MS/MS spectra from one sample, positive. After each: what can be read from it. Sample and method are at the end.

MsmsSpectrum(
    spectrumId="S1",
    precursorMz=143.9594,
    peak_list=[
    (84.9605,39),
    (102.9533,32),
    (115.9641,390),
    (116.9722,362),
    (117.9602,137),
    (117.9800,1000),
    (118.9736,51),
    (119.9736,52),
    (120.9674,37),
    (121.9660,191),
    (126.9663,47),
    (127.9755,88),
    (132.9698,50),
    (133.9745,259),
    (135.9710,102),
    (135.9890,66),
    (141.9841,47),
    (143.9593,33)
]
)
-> Likely inorganic or metal-containing ion. Confidence 0.80. Elutes at 14.8 min.

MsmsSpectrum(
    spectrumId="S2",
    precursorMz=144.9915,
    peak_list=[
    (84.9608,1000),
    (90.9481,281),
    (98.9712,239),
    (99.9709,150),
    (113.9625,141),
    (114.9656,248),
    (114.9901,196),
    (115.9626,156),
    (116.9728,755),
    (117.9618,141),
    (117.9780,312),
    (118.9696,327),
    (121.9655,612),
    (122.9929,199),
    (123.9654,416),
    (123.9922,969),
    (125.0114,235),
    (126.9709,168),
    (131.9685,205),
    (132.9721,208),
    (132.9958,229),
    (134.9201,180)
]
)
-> Likely inorganic or metal-containing ion. Confidence 0.65. Elutes at 15.0 min.

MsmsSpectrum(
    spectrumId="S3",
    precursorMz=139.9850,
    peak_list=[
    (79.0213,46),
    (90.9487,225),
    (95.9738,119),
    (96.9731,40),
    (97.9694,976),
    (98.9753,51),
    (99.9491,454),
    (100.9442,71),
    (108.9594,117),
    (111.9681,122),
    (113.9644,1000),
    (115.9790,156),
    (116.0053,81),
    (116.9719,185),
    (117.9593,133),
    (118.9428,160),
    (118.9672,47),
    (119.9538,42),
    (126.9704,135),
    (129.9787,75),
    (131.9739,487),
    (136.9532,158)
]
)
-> Likely inorganic or metal-containing ion. Confidence 0.65. Elutes at 15.0 min.

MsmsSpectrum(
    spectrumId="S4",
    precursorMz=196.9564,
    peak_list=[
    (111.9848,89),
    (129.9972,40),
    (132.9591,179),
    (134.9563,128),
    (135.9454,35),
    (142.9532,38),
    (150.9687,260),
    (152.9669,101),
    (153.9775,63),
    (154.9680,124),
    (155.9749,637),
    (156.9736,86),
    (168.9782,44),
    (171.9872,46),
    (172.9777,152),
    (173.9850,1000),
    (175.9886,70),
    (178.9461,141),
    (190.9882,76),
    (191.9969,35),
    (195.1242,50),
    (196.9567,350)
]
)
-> Likely inorganic or metal-containing ion. Confidence 0.80. Elutes at 15.0 min.

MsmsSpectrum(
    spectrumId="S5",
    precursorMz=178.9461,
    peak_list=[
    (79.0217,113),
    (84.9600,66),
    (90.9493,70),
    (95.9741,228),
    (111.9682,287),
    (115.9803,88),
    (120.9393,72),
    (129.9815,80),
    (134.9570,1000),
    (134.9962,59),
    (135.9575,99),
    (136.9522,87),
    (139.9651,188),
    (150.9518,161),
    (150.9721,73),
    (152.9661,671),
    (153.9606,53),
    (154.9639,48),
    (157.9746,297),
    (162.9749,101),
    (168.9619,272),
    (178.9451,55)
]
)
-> Likely inorganic or metal-containing ion. Confidence 0.80. Elutes at 15.0 min.

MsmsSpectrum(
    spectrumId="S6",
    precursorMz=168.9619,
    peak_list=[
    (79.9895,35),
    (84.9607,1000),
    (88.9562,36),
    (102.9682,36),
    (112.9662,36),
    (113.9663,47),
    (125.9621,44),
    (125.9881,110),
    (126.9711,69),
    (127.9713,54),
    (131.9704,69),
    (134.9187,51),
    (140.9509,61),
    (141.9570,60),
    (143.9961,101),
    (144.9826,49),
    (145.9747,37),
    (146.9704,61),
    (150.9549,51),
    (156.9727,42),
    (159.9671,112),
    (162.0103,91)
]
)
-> Likely inorganic or metal-containing ion. Confidence 0.65. Elutes at 15.0 min.

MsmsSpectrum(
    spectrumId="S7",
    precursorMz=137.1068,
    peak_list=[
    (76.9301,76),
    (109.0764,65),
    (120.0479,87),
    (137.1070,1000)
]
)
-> Best ion formula, uncertain: C8H13N2+. A better scan would help confirm this. Elutes at 14.5 min.

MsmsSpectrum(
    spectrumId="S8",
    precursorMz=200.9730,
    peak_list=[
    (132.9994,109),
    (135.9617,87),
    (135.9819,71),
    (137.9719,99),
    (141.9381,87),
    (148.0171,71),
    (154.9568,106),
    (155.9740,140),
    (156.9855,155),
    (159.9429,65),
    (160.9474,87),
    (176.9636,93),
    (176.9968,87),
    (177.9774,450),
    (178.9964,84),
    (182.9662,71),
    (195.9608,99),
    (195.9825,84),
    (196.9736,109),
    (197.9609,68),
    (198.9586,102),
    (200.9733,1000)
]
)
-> Likely inorganic or metal-containing ion. Confidence 0.65. Elutes at 14.8 min.

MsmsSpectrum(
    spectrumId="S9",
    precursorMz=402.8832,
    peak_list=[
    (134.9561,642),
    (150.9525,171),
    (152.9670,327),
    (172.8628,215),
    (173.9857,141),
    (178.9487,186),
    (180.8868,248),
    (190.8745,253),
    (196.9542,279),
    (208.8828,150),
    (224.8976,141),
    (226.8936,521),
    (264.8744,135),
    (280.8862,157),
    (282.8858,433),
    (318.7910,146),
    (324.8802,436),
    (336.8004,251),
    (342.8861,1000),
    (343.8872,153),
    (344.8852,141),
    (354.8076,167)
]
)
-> Likely inorganic or metal-containing ion. Confidence 0.65. Elutes at 15.0 min.

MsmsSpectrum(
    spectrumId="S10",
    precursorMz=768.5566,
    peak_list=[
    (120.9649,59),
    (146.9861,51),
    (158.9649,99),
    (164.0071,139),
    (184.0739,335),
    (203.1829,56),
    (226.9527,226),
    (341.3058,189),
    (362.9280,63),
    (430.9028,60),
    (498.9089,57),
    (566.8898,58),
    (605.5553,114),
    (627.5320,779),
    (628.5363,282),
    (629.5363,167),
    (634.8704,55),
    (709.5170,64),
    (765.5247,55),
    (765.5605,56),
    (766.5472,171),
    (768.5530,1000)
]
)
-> The ion is C43H79NO8P+. A better scan would help confirm this. Elutes at 14.7 min.

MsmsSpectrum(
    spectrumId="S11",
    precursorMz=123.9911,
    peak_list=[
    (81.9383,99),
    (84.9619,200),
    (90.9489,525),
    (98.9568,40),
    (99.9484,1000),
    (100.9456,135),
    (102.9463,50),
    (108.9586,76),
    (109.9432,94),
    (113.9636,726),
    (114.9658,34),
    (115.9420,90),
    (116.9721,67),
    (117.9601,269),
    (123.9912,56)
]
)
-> Likely inorganic or metal-containing ion. Confidence 0.80. Elutes at 15.0 min.

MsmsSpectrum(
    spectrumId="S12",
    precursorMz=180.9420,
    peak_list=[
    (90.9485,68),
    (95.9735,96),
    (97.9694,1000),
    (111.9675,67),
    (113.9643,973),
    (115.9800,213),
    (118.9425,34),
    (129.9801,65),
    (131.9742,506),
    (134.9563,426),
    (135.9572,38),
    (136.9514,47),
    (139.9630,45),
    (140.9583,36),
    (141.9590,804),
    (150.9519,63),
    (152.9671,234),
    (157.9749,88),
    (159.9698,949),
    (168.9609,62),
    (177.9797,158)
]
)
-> Likely inorganic or metal-containing ion. Confidence 0.65. Elutes at 15.0 min.

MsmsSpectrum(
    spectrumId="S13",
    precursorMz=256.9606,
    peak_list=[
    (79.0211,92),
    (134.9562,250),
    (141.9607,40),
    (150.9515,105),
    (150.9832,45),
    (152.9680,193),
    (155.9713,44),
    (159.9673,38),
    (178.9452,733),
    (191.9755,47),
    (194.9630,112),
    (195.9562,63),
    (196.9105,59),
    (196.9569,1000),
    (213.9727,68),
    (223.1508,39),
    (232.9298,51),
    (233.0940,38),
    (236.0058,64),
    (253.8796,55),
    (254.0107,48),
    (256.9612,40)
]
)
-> Likely inorganic or metal-containing ion. Confidence 0.80. Elutes at 15.0 min.

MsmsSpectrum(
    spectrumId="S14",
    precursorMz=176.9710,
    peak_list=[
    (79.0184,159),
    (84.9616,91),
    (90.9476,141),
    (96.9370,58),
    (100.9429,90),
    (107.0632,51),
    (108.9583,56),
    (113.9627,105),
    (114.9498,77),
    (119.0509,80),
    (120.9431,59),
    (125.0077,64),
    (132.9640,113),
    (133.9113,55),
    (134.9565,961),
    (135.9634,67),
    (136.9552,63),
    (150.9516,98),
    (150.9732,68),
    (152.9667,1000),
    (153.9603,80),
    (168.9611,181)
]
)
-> Likely inorganic or metal-containing ion. Confidence 0.65. Elutes at 15.0 min.

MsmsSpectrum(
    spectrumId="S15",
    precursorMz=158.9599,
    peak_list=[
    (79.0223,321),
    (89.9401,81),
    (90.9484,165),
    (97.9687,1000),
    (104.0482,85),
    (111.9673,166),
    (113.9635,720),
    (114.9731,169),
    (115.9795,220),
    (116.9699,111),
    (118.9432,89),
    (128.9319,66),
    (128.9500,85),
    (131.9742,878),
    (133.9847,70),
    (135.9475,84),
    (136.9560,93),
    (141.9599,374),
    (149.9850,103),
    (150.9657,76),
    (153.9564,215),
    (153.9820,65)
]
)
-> Likely inorganic or metal-containing ion. Confidence 0.80. Elutes at 15.0 min.

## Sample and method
Species: Mus musculus
MS platform: maXis
Data set: CalTech murine model autism study
